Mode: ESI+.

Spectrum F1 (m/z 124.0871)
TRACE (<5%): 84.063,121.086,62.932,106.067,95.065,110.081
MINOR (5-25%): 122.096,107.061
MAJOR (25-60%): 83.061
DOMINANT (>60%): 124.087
Composition C6H10N3+; not identified further. RT 12.2 min.

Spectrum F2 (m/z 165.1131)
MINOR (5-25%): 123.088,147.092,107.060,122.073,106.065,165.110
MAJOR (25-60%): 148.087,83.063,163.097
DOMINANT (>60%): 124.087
Ion formula probably C8H13N4+. RT 12.2 min.
Assigned peaks: 106.065 = C7H8N+ loss of CH5N3; 107.060 = C6H7N2+ loss of C2H6N2; 124.087 = C6H10N3+ loss of C2H3N; 148.087 = C8H10N3+ loss of NH3

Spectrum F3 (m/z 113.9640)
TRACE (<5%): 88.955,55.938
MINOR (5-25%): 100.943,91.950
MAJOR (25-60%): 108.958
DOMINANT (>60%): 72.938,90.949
Likely inorganic or metal-containing ion. RT 12.3 min.

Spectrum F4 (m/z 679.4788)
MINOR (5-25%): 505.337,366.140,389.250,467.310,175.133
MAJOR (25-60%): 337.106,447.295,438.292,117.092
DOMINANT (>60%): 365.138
Low-mass fragments fit 117.092 C6H13O2+. RT 11.6 min.

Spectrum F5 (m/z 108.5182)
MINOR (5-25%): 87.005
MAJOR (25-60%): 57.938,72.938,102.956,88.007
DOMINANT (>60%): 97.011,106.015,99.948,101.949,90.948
Likely inorganic or metal-containing ion. A better scan would help confirm this. RT 12.2 min.

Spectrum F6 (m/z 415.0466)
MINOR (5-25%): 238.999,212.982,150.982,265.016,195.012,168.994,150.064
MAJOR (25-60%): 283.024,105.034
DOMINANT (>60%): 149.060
Unassigned. RT 12.5 min.

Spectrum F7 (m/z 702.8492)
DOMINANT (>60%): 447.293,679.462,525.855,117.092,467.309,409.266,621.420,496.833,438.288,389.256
Low-mass fragments fit 117.092 C6H13O2+. RT 11.8 min.

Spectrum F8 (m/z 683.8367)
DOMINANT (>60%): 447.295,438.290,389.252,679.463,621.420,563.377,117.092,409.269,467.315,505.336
Low-mass fragments fit 117.092 C6H13O2+. RT 11.5 min.

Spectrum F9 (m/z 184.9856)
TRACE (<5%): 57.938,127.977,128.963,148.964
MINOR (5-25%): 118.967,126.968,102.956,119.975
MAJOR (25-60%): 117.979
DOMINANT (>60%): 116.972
Likely inorganic or metal-containing ion. RT 11.9 min.

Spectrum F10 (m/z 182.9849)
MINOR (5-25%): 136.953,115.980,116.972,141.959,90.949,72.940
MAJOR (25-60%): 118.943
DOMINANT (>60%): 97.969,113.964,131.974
Likely inorganic or metal-containing ion. RT 12.4 min.

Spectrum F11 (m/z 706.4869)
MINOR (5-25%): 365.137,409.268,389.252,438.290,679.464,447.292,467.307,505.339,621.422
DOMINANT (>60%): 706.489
Not annotated. RT 11.8 min.

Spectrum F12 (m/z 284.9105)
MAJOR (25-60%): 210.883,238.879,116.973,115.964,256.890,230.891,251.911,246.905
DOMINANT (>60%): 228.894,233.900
Likely inorganic or metal-containing ion. RT 11.9 min.

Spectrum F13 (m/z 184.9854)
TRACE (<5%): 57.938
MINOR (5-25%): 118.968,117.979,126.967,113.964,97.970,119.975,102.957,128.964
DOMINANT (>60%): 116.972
Likely inorganic or metal-containing ion. RT 12.2 min.

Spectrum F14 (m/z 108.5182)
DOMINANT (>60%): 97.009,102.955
Likely inorganic or metal-containing ion. A better scan would help confirm this. RT 12.2 min.

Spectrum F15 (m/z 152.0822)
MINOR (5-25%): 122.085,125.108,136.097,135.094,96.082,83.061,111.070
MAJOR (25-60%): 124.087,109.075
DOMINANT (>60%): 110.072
Likely formula C7H9N3O ([M+H]+, ion C7H10N3O+). RT 12.1 min.
Ranked candidates for C7H11N3O2 [M+H-H2O]+: 1-Methyl-L-histidine, Cn1cnc(CC(N)C(=O)O)c1 17%; not listed 83%
Assigned peaks: 83.061 = C4H7N2+ loss of C3H3NO; 109.075 = C6H9N2+ loss of HNCO; 110.072 = C5H8N3+ loss of C2H2O; 124.087 = C6H10N3+ loss of CO

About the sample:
Species: Homo sapiens
Acquired on: maXis
Study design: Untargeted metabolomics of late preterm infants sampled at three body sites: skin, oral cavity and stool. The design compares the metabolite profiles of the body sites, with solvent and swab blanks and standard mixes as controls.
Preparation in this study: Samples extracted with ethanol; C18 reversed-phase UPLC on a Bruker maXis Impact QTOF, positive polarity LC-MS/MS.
Clinical group: healthy late preterm infant
Material: feces
Method: C18 RP-UPLC maXis Impact positive mode
Keywords: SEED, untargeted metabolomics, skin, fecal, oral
